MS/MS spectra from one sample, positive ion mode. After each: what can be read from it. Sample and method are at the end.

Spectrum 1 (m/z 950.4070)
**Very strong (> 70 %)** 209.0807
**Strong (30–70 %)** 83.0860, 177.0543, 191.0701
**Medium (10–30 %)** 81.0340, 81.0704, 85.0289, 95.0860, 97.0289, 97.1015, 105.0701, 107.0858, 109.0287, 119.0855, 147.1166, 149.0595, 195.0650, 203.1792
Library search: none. No formula scored well. Small ions: 147.1166 C11H15+, 119.0855 C9H11+, 109.0287 C6H5O2+, 107.0858 C8H11+, 105.0701 C8H9+, 97.1015 C7H13+, 97.0289 C5H5O2+, 95.0860 C7H11+, 85.0289 C4H5O2+, 83.0860 C6H11+, 81.0704 C6H9+, 81.0340 C5H5O+. Elutes at 204 s.

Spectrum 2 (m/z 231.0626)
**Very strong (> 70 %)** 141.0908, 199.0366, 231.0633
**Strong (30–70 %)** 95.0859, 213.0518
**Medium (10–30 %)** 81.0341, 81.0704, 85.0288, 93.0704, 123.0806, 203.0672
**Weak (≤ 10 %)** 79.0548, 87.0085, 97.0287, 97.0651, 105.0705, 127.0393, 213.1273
Tentative composition C11H12NaO4+. (p = 0.50). Elutes at 209 s.
Peaks:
  79.0548 = C6H7+
  81.0341 = C5H5O+
  81.0704 = C6H9+
  85.0288 = C4H5O2+
  87.0085 = C3H3O3+
  93.0704 = C7H9+
  95.0859 = C7H11+
  97.0287 = C5H5O2+
  97.0651 = C6H9O+
  105.0705 = C8H9+
  123.0806 = C8H11O+
  127.0393 = C6H7O3+
  199.0366 = C10H8NaO3+ loss of CH4O
  203.0672 = C10H12NaO3+ loss of CO
  213.0518 = C11H10NaO3+ loss of H2O
  231.0633 = C11H12NaO4+ (precursor)

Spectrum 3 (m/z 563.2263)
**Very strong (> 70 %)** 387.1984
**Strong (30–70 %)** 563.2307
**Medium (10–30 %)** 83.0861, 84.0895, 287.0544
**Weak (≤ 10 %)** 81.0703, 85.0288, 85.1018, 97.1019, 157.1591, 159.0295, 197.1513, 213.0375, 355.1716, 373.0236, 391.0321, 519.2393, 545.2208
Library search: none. No formula scored well. Small ions: 85.0288 C4H5O2+, 83.0861 C6H11+, 81.0703 C6H9+. Elutes at 205 s.

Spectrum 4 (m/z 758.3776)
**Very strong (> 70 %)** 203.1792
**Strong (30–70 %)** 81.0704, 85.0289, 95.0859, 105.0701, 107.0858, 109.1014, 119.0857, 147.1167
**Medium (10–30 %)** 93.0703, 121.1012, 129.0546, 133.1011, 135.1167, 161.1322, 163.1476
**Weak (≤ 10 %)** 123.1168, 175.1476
Tentative composition C33H60NO18+. Another ion of the same compound would help confirm this. (p = 0.59). Elutes at 214 s.
Peaks:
  81.0704 = C6H9+
  85.0289 = C4H5O2+
  93.0703 = C7H9+
  95.0859 = C7H11+
  105.0701 = C8H9+
  107.0858 = C8H11+
  109.1014 = C8H13+
  119.0857 = C9H11+
  121.1012 = C9H13+
  123.1168 = C9H15+
  129.0546 = C6H9O3+
  133.1011 = C10H13+
  135.1167 = C10H15+
  147.1167 = C11H15+
  161.1322 = C12H17+
  163.1476 = C12H19+
  175.1476 = C13H19+
  203.1792 = C15H23+

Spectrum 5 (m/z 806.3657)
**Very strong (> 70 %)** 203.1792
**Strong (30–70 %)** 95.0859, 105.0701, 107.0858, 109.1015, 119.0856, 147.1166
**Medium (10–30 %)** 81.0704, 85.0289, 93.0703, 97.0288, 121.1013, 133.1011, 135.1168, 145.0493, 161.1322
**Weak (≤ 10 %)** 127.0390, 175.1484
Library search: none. No formula scored well. Small ions: 161.1322 C12H17+, 147.1166 C11H15+, 135.1168 C10H15+, 133.1011 C10H13+, 127.0390 C6H7O3+, 121.1013 C9H13+, 119.0856 C9H11+, 109.1015 C8H13+, 107.0858 C8H11+, 105.0701 C8H9+, 97.0288 C5H5O2+, 95.0859 C7H11+, 93.0703 C7H9+, 85.0289 C4H5O2+, 81.0704 C6H9+. Elutes at 206 s.

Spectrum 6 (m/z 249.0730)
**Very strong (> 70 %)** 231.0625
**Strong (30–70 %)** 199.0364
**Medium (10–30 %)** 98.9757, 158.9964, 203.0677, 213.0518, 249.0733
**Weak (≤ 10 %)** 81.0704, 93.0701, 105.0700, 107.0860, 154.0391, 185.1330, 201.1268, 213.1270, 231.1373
Tentatively Genipin, COC(=O)C1=COC(O)C2C(CO)=CCC12 (C11H14O5, [M+Na]+). (p = 0.56). Elutes at 207 s.
Chance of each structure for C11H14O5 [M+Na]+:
  Genipin, COC(=O)C1=COC(O)C2C(CO)=CCC12, p=0.56
  COC(=O)C1=C2CCC(C)=C2C(O)OC1O, p=0.07
  not listed, p=0.37
Peaks:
  107.0860 = C8H11+
  203.0677 = C10H12NaO3+ loss of CH2O2
  231.0625 = C11H12NaO4+ loss of H2O
  249.0733 = C11H14NaO5+ (precursor)

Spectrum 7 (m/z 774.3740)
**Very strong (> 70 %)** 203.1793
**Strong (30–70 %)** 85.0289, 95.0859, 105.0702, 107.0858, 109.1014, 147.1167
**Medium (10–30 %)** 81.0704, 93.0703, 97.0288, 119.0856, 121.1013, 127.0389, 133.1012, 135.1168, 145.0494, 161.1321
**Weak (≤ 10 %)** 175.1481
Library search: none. No formula scored well. Small ions: 147.1167 C11H15+, 145.0494 C6H9O4+, 135.1168 C10H15+, 133.1012 C10H13+, 127.0389 C6H7O3+, 121.1013 C9H13+, 119.0856 C9H11+, 109.1014 C8H13+, 107.0858 C8H11+, 105.0702 C8H9+, 97.0288 C5H5O2+, 95.0859 C7H11+, 93.0703 C7H9+, 85.0289 C4H5O2+, 81.0704 C6H9+. Elutes at 211 s.

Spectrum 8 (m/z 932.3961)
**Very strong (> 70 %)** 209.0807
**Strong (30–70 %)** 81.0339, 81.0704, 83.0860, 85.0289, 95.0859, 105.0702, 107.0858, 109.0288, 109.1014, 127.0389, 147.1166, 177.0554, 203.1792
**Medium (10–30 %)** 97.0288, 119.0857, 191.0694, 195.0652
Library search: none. No formula scored well. Small ions: 147.1166 C11H15+, 127.0389 C6H7O3+, 119.0857 C9H11+, 109.1014 C8H13+, 109.0288 C6H5O2+, 107.0858 C8H11+, 105.0702 C8H9+, 97.0288 C5H5O2+, 95.0859 C7H11+, 85.0289 C4H5O2+, 83.0860 C6H11+, 81.0704 C6H9+, 81.0339 C5H5O+. Elutes at 214 s.

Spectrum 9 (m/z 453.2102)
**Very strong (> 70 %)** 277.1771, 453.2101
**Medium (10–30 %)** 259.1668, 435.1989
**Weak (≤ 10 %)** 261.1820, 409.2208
Ion C21H34NaO9+, likely [M+Na]+ of C21H34O9; structure open. (p = 0.90). Elutes at 209 s.
Peaks:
  259.1668 = C15H24NaO2+
  261.1820 = C15H26NaO2+
  277.1771 = C15H26NaO3+
  409.2208 = C20H34NaO7+ loss of CO2
  435.1989 = C21H32NaO8+ loss of H2O
  453.2101 = C21H34NaO9+ (precursor)

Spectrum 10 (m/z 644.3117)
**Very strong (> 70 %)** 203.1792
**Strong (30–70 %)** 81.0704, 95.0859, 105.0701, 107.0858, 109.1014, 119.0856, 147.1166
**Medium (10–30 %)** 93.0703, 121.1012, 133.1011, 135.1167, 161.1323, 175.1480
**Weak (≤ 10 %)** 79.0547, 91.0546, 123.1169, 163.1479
Tentative composition C27H50NO16+. Another ion of the same compound would help confirm this. (p = 0.74). Elutes at 215 s.
Peaks:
  79.0547 = C6H7+
  81.0704 = C6H9+
  91.0546 = C7H7+
  93.0703 = C7H9+
  95.0859 = C7H11+
  105.0701 = C8H9+
  107.0858 = C8H11+
  109.1014 = C8H13+
  119.0856 = C9H11+
  121.1012 = C9H13+
  123.1169 = C9H15+
  133.1011 = C10H13+
  135.1167 = C10H15+
  147.1166 = C11H15+
  161.1323 = C12H17+
  163.1479 = C12H19+
  175.1480 = C13H19+
  203.1792 = C15H23+

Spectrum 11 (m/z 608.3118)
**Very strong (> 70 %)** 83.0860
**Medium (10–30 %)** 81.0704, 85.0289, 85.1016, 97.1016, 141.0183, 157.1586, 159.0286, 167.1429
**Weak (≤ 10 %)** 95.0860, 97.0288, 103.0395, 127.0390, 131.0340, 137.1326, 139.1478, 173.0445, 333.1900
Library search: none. Candidate ion formulas, none certain: C24H50NO16+ 0.50. Small ions: 173.0445 C7H9O5+, 167.1429 C11H19O+, 157.1586 C10H21O+, 141.0183 C6H5O4+, 137.1326 C10H17+, 131.0340 C5H7O4+, 127.0390 C6H7O3+, 103.0395 C4H7O3+, 97.1016 C7H13+, 97.0288 C5H5O2+, 95.0860 C7H11+, 85.1016 C6H13+, 85.0289 C4H5O2+, 83.0860 C6H11+, 81.0704 C6H9+. Elutes at 205 s.

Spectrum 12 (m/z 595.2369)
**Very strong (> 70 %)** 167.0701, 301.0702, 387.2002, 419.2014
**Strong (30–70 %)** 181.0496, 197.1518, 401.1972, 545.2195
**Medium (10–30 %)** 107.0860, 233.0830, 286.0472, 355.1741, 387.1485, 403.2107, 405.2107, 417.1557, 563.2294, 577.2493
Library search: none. No formula scored well. Small ions: 107.0860 C8H11+. Elutes at 216 s.

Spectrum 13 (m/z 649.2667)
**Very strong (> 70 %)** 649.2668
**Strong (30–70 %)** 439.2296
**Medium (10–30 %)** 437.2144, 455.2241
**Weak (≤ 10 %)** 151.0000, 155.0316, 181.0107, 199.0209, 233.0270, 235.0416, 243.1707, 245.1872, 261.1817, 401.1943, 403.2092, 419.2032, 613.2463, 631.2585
Ion C27H46NaO16+, likely [M+Na]+ of C27H46O16; structure open. (p = 0.71). Elutes at 215 s.
Peaks:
  151.0000 = C5H4NaO4+
  155.0316 = C5H8NaO4+
  181.0107 = C6H6NaO5+
  199.0209 = C6H8NaO6+
  233.0270 = C6H10NaO8+
  245.1872 = C15H26NaO+
  403.2092 = C21H32NaO6+
  419.2032 = C21H32NaO7+
  437.2144 = C21H34NaO8+
  439.2296 = C21H36NaO8+
  455.2241 = C21H36NaO9+
  631.2585 = C27H44NaO15+ loss of H2O
  649.2668 = C27H46NaO16+ (precursor)

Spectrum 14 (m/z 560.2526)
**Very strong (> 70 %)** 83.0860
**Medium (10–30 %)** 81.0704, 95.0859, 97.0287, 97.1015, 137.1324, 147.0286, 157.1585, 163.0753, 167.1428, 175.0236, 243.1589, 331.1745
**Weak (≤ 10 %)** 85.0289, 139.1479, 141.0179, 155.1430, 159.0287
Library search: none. Candidate ion formulas, none certain: C22H42NO15+ 0.12; C26H42NO10S+ 0.11. Small ions: 167.1428 C11H19O+, 159.0287 C6H7O5+, 157.1585 C10H21O+, 155.1430 C10H19O+, 139.1479 C10H19+, 137.1324 C10H17+, 97.1015 C7H13+, 97.0287 C5H5O2+, 95.0859 C7H11+, 85.0289 C4H5O2+, 83.0860 C6H11+, 81.0704 C6H9+. Elutes at 211 s.

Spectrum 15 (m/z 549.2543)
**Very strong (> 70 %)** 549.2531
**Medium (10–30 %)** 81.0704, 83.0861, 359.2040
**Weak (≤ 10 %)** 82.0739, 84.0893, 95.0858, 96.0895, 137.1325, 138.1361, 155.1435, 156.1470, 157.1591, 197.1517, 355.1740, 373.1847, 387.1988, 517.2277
Tentative composition C25H41O13+. A better scan would help confirm this. Elutes at 208 s.

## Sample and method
Sample origin: Stachytarpheta cayennensis
Acquired on: Q Exactive
Method: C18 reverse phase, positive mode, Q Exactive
Extract: methanol-water (4:1)
Latitude and longitude as deposited: 21.59 N, 157.96 W
Material: plant
Study: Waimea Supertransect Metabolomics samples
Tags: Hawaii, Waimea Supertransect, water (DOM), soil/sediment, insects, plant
